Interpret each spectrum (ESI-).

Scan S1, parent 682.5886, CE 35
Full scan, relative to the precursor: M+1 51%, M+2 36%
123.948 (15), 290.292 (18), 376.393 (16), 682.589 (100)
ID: Ion formula probably C42H81ClNO3-. This ion alone may not settle the call. Retention time: 9.8 min.

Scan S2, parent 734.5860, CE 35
110.113 (14), 112.985 (17, C2H2NaO4-), 129.038 (17), 133.146 (19), 142.946 (19), 191.921 (20), 278.789 (25), 374.737 (26), 506.770 (27), 628.521 (100, C38H71NNaO4- (loss of C4H10O3)), 688.580 (96, C41H79NNaO5- (loss of CH2O2)), 730.436 (31)
ID: Ion formula probably C42H81NNaO7-. This ion alone may not settle the call. Retention time: 9.8 min.

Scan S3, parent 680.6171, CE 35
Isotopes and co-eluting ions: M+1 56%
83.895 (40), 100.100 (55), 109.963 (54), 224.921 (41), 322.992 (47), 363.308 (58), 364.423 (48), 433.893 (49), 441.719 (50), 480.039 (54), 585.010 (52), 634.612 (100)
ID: Ion formula probably C42H82NO5-. Much of the strong signal is not assigned to this ion. Retention time: 9.8 min.

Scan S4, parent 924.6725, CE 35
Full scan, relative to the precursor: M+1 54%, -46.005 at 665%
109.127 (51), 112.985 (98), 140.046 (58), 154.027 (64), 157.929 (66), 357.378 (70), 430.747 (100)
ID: Ion formula probably C50H95NNaO12-. This ion alone may not settle the call. Much of the strong signal is not assigned to this ion. Retention time: 9.9 min.

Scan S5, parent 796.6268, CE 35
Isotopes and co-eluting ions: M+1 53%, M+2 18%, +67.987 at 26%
112.985 (100, C2H2NaO4-), 142.041 (2), 180.879 (3), 190.976 (2), 215.937 (2), 385.414 (2), 409.719 (2), 432.117 (3), 485.365 (3), 600.951 (3), 682.634 (6, C42H84NO5- (loss of C2H3NaO4)), 771.348 (3), 772.988 (3)
ID: Ion formula probably C44H87NNaO9-. This ion alone may not settle the call. Retention time: 9.9 min.

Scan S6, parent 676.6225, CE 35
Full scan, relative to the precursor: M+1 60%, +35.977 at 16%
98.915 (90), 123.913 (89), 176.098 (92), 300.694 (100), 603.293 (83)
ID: Reads as inorganic or metal-containing ion. Retention time: 9.9 min.

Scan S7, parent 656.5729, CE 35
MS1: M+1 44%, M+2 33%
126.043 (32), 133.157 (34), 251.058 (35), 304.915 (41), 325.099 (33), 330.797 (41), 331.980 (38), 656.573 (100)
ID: Ion formula probably C40H79ClNO3-. This ion alone may not settle the call. Much of the strong signal is not assigned to this ion. Retention time: 9.9 min.

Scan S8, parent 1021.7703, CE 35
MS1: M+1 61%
116.141 (3), 203.071 (5, C12H11O3-), 478.285 (6), 723.544 (7), 956.458 (7), 975.767 (100, C55H107O13- (loss of CH2O2)), 1013.597 (7)
ID: Ion formula probably C56H109O15-. A better scan would help confirm this. Retention time: 9.9 min.

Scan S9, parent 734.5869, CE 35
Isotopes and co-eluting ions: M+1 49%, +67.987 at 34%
93.046 (6), 101.071 (7), 112.985 (100, C2H2NaO4-), 117.966 (11), 123.838 (9), 628.522 (52, C38H71NNaO4- (loss of C4H10O3)), 688.577 (44, C41H79NNaO5- (loss of CH2O2))
ID: Ion formula probably C42H81NNaO7-. This ion alone may not settle the call. Retention time: 9.9 min.

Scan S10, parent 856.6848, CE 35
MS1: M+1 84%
99.940 (10), 104.077 (9), 104.953 (31), 116.026 (11), 118.872 (11), 122.906 (11), 149.096 (13, C10H13O-), 206.240 (15), 253.766 (16), 388.471 (17), 648.630 (29, C42H82NO3-), 810.679 (100, C48H92NO8- (loss of CH2O2))
ID: Ion formula probably C49H94NO10-. Retention time: 9.9 min.

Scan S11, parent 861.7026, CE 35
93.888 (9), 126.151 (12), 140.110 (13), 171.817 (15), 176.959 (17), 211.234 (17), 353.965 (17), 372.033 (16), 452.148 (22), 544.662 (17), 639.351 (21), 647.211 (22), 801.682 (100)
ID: The ion is C48H98N2O8P-. A better scan would help confirm this. Retention time: 9.9 min.

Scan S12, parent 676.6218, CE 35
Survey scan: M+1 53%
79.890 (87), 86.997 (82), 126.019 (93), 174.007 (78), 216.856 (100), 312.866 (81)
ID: Ion formula probably C43H82NO4-. A better scan would help confirm this. Much of the strong signal is not assigned to this ion. Retention time: 9.9 min.

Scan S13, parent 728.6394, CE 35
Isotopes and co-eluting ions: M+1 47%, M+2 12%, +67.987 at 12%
337.348 (5, C23H45O-), 338.352 (7), 339.355 (3), 384.357 (7), 385.360 (4), 427.399 (3), 428.403 (3), 462.288 (8), 552.339 (7), 594.386 (5), 682.638 (4), 683.642 (4), 684.436 (10), 684.644 (100, C42H86NO5- (loss of CO2))
ID: Ion formula probably C43H86NO7-. Retention time: 9.9 min.

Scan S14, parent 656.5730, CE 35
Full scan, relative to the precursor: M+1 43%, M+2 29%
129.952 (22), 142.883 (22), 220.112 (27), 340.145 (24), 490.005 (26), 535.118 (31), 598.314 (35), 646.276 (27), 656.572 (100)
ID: Ion formula probably C40H79ClNO3-. This ion alone may not settle the call. Much of the strong signal is not assigned to this ion. Retention time: 9.9 min.

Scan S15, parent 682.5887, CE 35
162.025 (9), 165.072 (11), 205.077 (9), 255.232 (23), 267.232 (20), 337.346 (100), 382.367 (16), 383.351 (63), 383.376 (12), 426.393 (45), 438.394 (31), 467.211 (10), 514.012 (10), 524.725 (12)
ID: Candidate ion formulas, none certain: C41H81NO4P- (score 0.18, explains 77%). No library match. The spectrum may be mixed. Retention time: 9.9 min.

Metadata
Sample origin: Homo sapiens
Acquired on: Obitrap ID-X Tribrid
Run details: method: HILIC, negative ESI, metabolomics; material: tibial bone; clinical group: deceased body donor; decomposition stage: Skeletonised; time: 219 days post-mortem
Study: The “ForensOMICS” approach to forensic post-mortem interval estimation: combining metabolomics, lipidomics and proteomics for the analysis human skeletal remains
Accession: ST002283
